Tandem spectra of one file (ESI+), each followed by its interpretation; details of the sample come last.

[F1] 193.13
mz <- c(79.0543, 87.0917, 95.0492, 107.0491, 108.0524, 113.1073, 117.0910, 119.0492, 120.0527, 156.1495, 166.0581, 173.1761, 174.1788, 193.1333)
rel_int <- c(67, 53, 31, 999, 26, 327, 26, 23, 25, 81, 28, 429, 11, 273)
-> Small ions: 113.1073 C6H13N2+, 87.0917 C4H11N2+. Retention time: 2.6 min.

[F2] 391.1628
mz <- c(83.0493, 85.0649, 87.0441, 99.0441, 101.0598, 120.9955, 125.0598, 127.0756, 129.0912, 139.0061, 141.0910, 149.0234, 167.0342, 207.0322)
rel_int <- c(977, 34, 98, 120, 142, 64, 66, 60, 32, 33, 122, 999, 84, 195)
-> Small ions: 141.0910 C8H13O2+, 127.0756 C7H11O2+, 125.0598 C7H9O2+, 101.0598 C5H9O2+, 99.0441 C5H7O2+, 87.0441 C4H7O2+, 83.0493 C5H7O+. Retention time: 2.6 min.

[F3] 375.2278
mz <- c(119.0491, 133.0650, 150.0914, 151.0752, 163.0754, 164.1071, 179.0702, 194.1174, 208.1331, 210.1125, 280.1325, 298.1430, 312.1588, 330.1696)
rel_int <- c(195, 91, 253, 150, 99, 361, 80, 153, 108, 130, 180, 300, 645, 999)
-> Small ions: 164.1071 C10H14NO+, 150.0914 C9H12NO+. Retention time: 2.6 min.

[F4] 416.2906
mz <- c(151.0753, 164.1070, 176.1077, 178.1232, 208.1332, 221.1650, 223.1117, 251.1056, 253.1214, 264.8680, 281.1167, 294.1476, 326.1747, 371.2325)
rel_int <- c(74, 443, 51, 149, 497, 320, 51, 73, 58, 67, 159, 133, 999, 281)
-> Small ions: 164.1070 C10H14NO+, 151.0753 C9H11O2+. Retention time: 2.6 min.

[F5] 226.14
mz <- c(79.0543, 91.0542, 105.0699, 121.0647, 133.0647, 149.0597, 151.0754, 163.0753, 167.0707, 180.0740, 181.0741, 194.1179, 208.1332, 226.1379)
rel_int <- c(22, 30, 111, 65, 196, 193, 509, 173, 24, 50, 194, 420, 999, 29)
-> Unassigned. Retention time: 2.7 min.

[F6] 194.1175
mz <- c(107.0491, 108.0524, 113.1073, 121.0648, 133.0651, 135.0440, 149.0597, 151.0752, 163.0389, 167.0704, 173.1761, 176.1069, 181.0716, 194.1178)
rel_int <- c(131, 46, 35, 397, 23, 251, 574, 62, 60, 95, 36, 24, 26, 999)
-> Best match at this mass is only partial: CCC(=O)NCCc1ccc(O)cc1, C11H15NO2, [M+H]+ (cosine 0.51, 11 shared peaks). Small ions: 121.0648 C8H9O+, 113.1073 C6H13N2+, 107.0491 C7H7O+. Retention time: 2.7 min.

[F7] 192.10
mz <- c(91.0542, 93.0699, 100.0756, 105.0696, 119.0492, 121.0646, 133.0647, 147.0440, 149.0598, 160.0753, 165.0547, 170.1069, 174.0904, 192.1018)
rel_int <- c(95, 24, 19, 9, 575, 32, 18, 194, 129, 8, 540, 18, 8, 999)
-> Small ions: 121.0646 C8H9O+, 91.0542 C7H7+. Possible markers: 91.0542 (benzyl or tropylium). Retention time: 2.7 min.

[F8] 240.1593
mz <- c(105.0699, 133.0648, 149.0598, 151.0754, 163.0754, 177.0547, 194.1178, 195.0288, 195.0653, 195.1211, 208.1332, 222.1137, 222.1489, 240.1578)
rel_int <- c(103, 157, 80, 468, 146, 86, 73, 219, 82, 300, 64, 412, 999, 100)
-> Small ions: 151.0754 C9H11O2+, 105.0699 C8H9+. Retention time: 2.7 min.

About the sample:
Source given for the study: environmental samples
Mass spectrometer: Q Exactive
Preparation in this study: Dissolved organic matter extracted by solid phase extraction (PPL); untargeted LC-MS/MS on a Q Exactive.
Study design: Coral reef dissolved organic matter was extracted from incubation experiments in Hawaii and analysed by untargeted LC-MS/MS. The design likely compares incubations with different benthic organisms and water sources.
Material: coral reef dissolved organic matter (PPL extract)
Setting: coral reef incubation experiment
Extract: solid phase extraction PPL
Data set: Coral reef DOM - REACTOME Hawaii 2017
